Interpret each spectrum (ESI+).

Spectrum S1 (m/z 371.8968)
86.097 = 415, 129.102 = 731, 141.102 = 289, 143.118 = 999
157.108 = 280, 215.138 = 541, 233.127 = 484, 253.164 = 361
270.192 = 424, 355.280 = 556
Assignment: Fragments with one fitting formula: 157.108 C6H13N4O+, 143.118 C7H15N2O+, 141.102 C7H13N2O+, 129.102 C6H13N2O+, 86.097 C5H12N+. Often a marker: 86.097 (leucine or isoleucine immonium); isomers are possible. RT = 211 s

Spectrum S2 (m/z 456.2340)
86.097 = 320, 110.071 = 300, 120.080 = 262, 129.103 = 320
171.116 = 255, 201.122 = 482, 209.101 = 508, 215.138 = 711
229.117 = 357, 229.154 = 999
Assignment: Fragments with one fitting formula: 171.116 C13H15+, 129.103 C6H13N2O+, 110.071 C5H8N3+, 86.097 C5H12N+. Often a marker: 110.071 (histidine immonium), 86.097 (leucine or isoleucine immonium); isomers are possible. RT = 205 s

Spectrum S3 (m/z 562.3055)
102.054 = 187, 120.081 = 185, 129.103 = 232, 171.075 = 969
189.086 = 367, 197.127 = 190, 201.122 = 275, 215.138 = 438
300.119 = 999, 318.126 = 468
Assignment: Likely formula C24H43N5O10 ([M+H]+, ion C24H44N5O10+). RT = 214 s.
Fragment ions: 300.119: C12H18N3O6+; 215.138: C10H19N2O3+; 201.122: C9H17N2O3+; 189.086: C7H13N2O4+; 171.075: C7H11N2O3+; 129.103: C6H13N2O+; 120.081: C8H10N+; 102.054: C4H8NO2+

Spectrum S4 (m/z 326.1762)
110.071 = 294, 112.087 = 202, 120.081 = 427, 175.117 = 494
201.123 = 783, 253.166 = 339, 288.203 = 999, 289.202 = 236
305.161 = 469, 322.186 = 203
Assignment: Fragments with one fitting formula: 120.081 C8H10N+, 112.087 C5H10N3+, 110.071 C5H8N3+. Often a marker: 120.081 (phenylalanine immonium), 110.071 (histidine immonium); isomers are possible. RT = 211 s

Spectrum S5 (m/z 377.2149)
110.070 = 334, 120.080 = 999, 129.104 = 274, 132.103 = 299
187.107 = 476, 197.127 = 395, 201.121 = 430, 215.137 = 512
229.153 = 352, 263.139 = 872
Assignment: Fragments with one fitting formula: 120.080 C8H10N+, 110.070 C5H8N3+. Often a marker: 120.080 (phenylalanine immonium), 110.070 (histidine immonium); isomers are possible. RT = 206 s

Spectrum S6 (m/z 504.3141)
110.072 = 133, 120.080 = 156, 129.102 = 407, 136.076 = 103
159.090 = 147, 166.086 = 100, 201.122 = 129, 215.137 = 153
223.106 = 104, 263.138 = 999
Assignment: Fragments with one fitting formula: 136.076 C8H10NO+. RT = 217 s

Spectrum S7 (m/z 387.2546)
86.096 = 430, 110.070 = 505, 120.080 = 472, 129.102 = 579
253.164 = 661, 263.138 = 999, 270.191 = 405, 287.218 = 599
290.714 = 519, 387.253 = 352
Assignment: Fragments with one fitting formula: 129.102 C6H13N2O+, 120.080 C8H10N+, 86.096 C5H12N+. Often a marker: 120.080 (phenylalanine immonium), 86.096 (leucine or isoleucine immonium); isomers are possible. RT = 208 s

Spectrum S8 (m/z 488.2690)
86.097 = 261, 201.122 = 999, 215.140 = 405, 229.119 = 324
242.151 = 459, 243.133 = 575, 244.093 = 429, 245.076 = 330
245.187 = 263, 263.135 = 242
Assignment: Likely formula C21H37N5O8 ([M+H]+, ion C21H38N5O8+). RT = 210 s.
Fragment ions: 245.076: C9H13N2O6+; 243.133: C11H19N2O4+; 229.119: C10H17N2O4+; 201.122: C9H17N2O3+; 86.097: C5H12N+

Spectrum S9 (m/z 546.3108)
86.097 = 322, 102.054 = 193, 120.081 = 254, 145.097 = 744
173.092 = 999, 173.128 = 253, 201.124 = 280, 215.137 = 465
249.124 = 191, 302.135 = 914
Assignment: Best ion formula, uncertain: C24H44N5O9+. RT = 210 s.
Fragment ions: 302.135: C12H20N3O6+; 249.124: C13H17N2O3+; 173.128: C8H17N2O2+; 173.092: C7H13N2O3+; 145.097: C6H13N2O2+; 120.081: C8H10N+; 102.054: C4H8NO2+; 86.097: C5H12N+

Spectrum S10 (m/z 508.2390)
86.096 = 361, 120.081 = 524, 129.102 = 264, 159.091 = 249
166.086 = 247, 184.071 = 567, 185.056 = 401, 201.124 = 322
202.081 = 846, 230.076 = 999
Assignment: Fragments with one fitting formula: 166.086 C9H12NO2+, 159.091 C10H11N2+, 129.102 C6H13N2O+, 120.081 C8H10N+, 86.096 C5H12N+. Often a marker: 159.091 (tryptophan immonium), 120.081 (phenylalanine immonium); isomers are possible. RT = 218 s

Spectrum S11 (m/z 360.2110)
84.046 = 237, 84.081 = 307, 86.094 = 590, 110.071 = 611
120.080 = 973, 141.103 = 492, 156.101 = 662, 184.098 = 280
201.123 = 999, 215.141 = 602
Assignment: Likely formula C16H29N3O6 ([M+H]+, ion C16H30N3O6+). This scan alone may not settle the call. RT = 206 s.
Fragment ions: 215.141: C13H17N3+•; 201.123: C9H17N2O3+; 120.080: C8H10N+; 110.071: C5H8N3+; 84.081: C5H10N+

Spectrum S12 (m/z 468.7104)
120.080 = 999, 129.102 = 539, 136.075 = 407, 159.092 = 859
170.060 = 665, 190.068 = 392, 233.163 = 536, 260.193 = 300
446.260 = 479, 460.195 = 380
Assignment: Fragments with one fitting formula: 136.075 C8H10NO+, 129.102 C6H13N2O+, 120.080 C8H10N+. Often a marker: 136.075 (tyrosine immonium), 120.080 (phenylalanine immonium); isomers are possible. RT = 216 s

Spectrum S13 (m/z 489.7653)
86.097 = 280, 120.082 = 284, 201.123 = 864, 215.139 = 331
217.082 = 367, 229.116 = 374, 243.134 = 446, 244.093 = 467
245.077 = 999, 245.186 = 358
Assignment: Unassigned. RT = 209 s

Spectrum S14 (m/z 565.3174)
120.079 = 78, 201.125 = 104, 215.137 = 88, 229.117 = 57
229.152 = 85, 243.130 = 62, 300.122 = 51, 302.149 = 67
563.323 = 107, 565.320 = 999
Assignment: No annotation. RT = 205 s

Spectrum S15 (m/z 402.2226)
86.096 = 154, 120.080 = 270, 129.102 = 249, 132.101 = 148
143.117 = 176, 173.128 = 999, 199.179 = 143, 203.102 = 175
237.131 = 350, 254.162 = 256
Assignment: Best ion formula, uncertain: C18H32N3O7+. This scan alone may not settle the call. RT = 213 s.
Fragment ions: 254.162: C13H22N2O3+•; 203.102: C8H15N2O4+; 199.179: C11H23N2O+; 173.128: C8H17N2O2+; 143.117: C7H15N2O+; 129.102: C6H13N2O+; 120.080: C8H10N+; 86.096: C5H12N+

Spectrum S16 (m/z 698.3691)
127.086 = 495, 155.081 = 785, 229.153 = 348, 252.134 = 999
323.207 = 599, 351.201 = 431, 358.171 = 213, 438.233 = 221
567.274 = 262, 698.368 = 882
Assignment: Likely formula C31H51N7O11 ([M+H]+, ion C31H52N7O11+). RT = 206 s.
Fragment ions: 698.368: precursor; 567.274: C25H39N6O9+; 252.134: C12H18N3O3+; 155.081: C7H11N2O2+; 127.086: C6H11N2O+

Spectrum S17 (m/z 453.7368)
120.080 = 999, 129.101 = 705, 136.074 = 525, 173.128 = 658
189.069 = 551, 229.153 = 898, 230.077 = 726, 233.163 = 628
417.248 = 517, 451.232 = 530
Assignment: Fragments with one fitting formula: 120.080 C8H10N+. Often a marker: 120.080 (phenylalanine immonium); isomers are possible. RT = 216 s

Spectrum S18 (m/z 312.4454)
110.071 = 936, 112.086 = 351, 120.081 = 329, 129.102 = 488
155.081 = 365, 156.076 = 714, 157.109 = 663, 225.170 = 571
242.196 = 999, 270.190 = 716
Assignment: Fragments with one fitting formula: 112.086 C5H10N3+, 110.071 C5H8N3+. Often a marker: 110.071 (histidine immonium); isomers are possible. RT = 211 s

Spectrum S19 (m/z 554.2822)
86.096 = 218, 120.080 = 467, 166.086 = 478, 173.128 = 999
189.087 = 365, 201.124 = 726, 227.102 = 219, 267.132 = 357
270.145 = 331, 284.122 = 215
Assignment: Likely formula C25H39N5O9 ([M+H]+, ion C25H40N5O9+). RT = 207 s.
Fragment ions: 270.145: C12H20N3O4+; 227.102: C10H15N2O4+; 201.124: C9H17N2O3+; 189.087: C7H13N2O4+; 173.128: C8H17N2O2+; 166.086: C9H12NO2+; 120.080: C8H10N+; 86.096: C5H12N+

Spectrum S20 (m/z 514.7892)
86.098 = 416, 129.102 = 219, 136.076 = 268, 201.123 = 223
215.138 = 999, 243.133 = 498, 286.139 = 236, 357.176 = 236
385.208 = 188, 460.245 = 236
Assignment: Fragments with one fitting formula: 129.102 C6H13N2O+. RT = 212 s

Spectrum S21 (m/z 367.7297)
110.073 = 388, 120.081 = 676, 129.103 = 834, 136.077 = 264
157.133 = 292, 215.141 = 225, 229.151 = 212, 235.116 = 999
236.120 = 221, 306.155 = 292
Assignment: Fragments with one fitting formula: 157.133 C8H17N2O+, 120.081 C8H10N+. Often a marker: 120.081 (phenylalanine immonium); isomers are possible. RT = 214 s

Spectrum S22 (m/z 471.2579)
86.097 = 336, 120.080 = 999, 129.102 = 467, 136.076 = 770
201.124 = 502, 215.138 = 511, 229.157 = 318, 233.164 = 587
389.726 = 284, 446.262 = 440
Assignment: Fragments with one fitting formula: 136.076 C8H10NO+, 120.080 C8H10N+, 86.097 C5H12N+. Often a marker: 136.076 (tyrosine immonium), 120.080 (phenylalanine immonium), 86.097 (leucine or isoleucine immonium); isomers are possible. RT = 212 s

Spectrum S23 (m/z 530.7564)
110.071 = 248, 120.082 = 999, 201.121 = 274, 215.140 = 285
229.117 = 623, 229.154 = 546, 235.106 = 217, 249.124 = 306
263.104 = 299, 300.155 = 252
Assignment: Fragments with one fitting formula: 110.071 C5H8N3+. Often a marker: 110.071 (histidine immonium); isomers are possible. RT = 207 s

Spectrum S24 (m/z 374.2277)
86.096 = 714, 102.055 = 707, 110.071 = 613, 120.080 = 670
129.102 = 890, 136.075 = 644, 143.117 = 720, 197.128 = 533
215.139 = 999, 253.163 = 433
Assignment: Best ion formula, uncertain: C17H32N3O6+. RT = 210 s.
Possible structures for C17H31N3O6 [M+H]+ (probability): Glu-Ile-Leu, CCC(C)C(NC(=O)C(N)CCC(=O)O)C(=O)NC(CC(C)C)C(=O)O 14%; Leu-Glu-Leu, CC(C)CC(N)C(=O)NC(CCC(=O)O)C(=O)NC(CC(C)C)C(=O)O 10%; Ile-Glu-Ile, CCC(C)C(N)C(=O)NC(CCC(=O)O)C(=O)NC(C(=O)O)C(C)CC 4%; Glu-Leu-Ile, CCC(C)C(NC(=O)C(CC(C)C)NC(=O)C(N)CCC(=O)O)C(=O)O 4%; not listed 68%
Fragment ions: 253.163: C11H25O6+; 215.139: C10H19N2O3+; 197.128: C10H17N2O2+; 143.117: C7H15N2O+; 136.075: C8H10NO+; 129.102: C6H13N2O+; 120.080: C8H10N+; 110.071: C5H8N3+; 102.055: C4H8NO2+; 86.096: C5H12N+

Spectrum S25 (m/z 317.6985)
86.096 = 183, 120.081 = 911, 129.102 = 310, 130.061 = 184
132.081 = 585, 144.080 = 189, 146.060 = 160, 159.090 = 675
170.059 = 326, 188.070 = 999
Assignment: Fragments with one fitting formula: 86.096 C5H12N+. Often a marker: 86.096 (leucine or isoleucine immonium); isomers are possible. RT = 216 s

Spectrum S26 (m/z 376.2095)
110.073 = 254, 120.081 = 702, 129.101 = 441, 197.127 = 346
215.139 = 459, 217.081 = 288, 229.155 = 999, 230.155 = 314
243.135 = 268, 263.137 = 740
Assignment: Fragments with one fitting formula: 120.081 C8H10N+. Often a marker: 120.081 (phenylalanine immonium); isomers are possible. RT = 211 s

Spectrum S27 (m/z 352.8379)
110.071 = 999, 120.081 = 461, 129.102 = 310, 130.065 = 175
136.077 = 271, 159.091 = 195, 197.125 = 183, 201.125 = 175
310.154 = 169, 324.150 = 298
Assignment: Fragments with one fitting formula: 130.065 C9H8N+, 129.102 C6H13N2O+, 120.081 C8H10N+, 110.071 C5H8N3+. Often a marker: 130.065 (indole methylene), 120.081 (phenylalanine immonium), 110.071 (histidine immonium); isomers are possible. RT = 213 s

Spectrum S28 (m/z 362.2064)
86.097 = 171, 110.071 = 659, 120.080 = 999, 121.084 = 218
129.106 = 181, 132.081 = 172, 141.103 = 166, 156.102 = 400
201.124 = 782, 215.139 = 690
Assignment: Likely formula C19H27N3O4 ([M+H]+, ion C19H28N3O4+). RT = 207 s.
Fragment ions: 215.139: C10H19N2O3+; 201.124: C9H17N2O3+; 156.102: C8H14NO2+; 132.081: C9H10N+; 120.080: C8H10N+; 110.071: C5H8N3+; 86.097: C5H12N+

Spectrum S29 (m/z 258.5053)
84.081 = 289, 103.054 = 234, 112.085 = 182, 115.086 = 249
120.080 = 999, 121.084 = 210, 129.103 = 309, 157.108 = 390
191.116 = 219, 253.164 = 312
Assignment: Not annotated. RT = 209 s

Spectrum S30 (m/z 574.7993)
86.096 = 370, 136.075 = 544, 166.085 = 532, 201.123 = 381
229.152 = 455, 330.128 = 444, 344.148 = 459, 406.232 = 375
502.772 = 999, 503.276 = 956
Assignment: Fragments with one fitting formula: 136.075 C8H10NO+, 86.096 C5H12N+. Often a marker: 136.075 (tyrosine immonium), 86.096 (leucine or isoleucine immonium); isomers are possible. RT = 217 s

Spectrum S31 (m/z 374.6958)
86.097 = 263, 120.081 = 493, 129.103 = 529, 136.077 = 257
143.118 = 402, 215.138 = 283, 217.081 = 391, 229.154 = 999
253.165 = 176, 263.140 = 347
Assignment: Fragments with one fitting formula: 143.118 C7H15N2O+, 120.081 C8H10N+. Often a marker: 120.081 (phenylalanine immonium); isomers are possible. RT = 212 s

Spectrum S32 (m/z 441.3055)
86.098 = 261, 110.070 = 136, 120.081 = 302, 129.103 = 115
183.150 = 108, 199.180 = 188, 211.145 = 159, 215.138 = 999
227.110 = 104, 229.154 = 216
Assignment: Likely formula C22H40N4O5 ([M+H]+, ion C22H41N4O5+). This scan alone may not settle the call. RT = 217 s.
Fragment ions: 229.154: C11H21N2O3+; 215.138: C10H19N2O3+; 199.180: C11H23N2O+; 120.081: C8H10N+

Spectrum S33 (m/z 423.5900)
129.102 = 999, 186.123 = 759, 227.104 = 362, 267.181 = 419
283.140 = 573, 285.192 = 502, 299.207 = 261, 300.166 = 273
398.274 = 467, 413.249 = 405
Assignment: Fragments with one fitting formula: 129.102 C6H13N2O+. RT = 210 s

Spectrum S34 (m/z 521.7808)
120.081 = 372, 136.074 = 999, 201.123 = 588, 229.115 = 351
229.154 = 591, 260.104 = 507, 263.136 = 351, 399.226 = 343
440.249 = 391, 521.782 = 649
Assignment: Fragments with one fitting formula: 120.081 C8H10N+. Often a marker: 120.081 (phenylalanine immonium); isomers are possible. RT = 207 s

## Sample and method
Organism: Homo sapiens
MS platform: maXis
Run details: clinical group: cystic fibrosis; method: Bruker maXis Impact II, C18 reversed-phase LC-MS/MS; material: sputum; extract: ethyl acetate and methanol
Project: Longitudinal CF Sputum Samples
Keywords: Cystic Fibrosis
MassIVE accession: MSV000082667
